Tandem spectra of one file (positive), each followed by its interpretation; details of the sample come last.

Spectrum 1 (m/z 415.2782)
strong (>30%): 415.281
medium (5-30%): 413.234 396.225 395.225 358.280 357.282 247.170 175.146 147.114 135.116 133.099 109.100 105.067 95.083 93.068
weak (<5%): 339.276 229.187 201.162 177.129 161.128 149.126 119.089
Best ion formula, uncertain: C24H40NaO4+. Eluted at 6.3 min.
Peak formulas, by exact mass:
  135.116 C10H15+
  177.129 C12H17O+
  357.282 C24H37O2+ loss of H3NaO2
  415.281 C24H40NaO4+ (precursor)

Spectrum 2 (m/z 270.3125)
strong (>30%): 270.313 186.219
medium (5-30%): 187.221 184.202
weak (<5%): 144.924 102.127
Ion formula C18H40N+; adduct and structure open. Eluted at 6.4 min.

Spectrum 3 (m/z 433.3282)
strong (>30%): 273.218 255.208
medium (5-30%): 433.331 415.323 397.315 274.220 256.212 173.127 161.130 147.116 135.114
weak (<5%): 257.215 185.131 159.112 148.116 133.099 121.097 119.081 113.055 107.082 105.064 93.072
[M+H]+ of C27H44O4; a weak lead is Barbourgenin, CC1C2C(CC3C4CCC5CC(O)CCC5(C)C4CCC32C)OC12CCC(CO)CO2 or something close to it. Eluted at 7.3 min.
Peak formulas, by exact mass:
  147.116 C11H15+
  255.208 C19H27+ loss of C8H18O4
  273.218 C19H29O+ loss of C8H16O3
  415.323 C27H43O3+ loss of H2O
  433.331 C27H45O4+ (precursor)

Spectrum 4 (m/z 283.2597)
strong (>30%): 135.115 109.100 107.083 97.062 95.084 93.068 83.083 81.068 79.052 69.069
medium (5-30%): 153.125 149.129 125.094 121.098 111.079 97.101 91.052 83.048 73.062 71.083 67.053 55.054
Best ion formula, uncertain: C18H35O2+. Eluted at 7.5 min.
Peak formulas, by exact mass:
  55.054 C4H7+
  67.053 C5H7+
  69.069 C5H9+
  79.052 C6H7+
  81.068 C6H9+
  83.048 C5H7O+
  91.052 C7H7+ loss of C11H28O2
  95.084 C7H11+ loss of C11H24O2
  97.101 C7H13+ loss of C11H22O2
  109.100 C8H13+ loss of C10H22O2
  111.079 C7H11O+ loss of C11H24O
  125.094 C8H13O+ loss of C10H22O
  135.115 C10H15+ loss of C8H20O2

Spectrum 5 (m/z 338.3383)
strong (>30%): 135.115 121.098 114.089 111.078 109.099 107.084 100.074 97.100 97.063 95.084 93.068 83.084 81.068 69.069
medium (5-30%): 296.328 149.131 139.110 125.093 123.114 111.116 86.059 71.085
Best ion formula, uncertain: C22H44NO+. Eluted at 9.9 min.
Peak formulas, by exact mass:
  69.069 C5H9+
  71.085 C5H11+
  81.068 C6H9+
  83.084 C6H11+
  86.059 C4H8NO+
  93.068 C7H9+
  97.100 C7H13+
  107.084 C8H11+
  109.099 C8H13+
  111.116 C8H15+
  114.089 C6H12NO+
  135.115 C10H15+
  149.131 C11H17+ loss of C11H27NO
  296.328 C20H42N+ loss of C2H2O

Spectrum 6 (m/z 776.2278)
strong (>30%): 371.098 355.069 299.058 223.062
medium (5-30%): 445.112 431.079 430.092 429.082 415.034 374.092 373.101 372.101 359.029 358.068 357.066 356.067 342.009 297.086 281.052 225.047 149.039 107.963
Likely siloxane background ion. Eluted at 10.7 min.

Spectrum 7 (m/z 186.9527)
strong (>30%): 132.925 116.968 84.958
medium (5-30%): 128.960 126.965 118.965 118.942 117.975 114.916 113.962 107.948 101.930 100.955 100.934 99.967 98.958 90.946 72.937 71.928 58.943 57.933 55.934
Likely inorganic or metal-containing ion. Eluted at 13.4 min.

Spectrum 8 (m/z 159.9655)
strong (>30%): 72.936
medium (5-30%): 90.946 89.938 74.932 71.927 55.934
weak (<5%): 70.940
Likely inorganic or metal-containing ion. Eluted at 13.4 min.

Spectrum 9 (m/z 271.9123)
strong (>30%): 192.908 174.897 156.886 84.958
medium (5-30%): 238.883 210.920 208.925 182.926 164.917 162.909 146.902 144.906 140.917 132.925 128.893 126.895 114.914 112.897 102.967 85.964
Likely inorganic or metal-containing ion. Eluted at 13.4 min.

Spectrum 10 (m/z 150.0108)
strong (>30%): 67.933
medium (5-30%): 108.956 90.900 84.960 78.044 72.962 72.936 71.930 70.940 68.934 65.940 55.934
Likely inorganic or metal-containing ion. Eluted at 13.5 min.

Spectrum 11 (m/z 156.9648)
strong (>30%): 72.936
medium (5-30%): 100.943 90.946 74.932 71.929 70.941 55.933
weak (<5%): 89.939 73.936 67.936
Likely inorganic or metal-containing ion. Eluted at 13.5 min.

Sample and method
Source: Homo sapiens
Instrument: maXis
Preparation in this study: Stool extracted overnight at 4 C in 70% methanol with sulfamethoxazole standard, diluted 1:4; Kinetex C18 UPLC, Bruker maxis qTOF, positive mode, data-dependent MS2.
Run details: clinical group: Crohn's disease; material: feces
Project: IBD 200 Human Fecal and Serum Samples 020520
